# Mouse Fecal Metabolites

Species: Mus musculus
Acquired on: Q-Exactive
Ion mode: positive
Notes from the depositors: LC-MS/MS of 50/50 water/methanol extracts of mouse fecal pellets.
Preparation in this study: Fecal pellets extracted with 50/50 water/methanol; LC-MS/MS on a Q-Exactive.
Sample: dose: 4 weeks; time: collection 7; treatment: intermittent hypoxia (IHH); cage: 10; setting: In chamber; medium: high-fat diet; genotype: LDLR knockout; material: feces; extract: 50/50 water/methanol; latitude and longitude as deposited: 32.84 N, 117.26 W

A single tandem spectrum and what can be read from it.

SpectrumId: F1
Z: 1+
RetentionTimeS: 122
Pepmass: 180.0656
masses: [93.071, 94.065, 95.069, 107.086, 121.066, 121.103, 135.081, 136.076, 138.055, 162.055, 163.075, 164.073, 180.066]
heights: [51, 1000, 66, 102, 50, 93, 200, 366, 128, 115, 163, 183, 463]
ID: Likely 4-Acetamidobenzoic acid, CC(=O)Nc1ccc(C(=O)O)cc1 (C9H9NO3, [M+H]+). (p = 0.77).
Candidates for C9H9NO3 [M+H]+, with the chance of each: 4-Acetamidobenzoic acid, CC(=O)Nc1ccc(C(=O)O)cc1, p=0.77 | something else, p=0.23
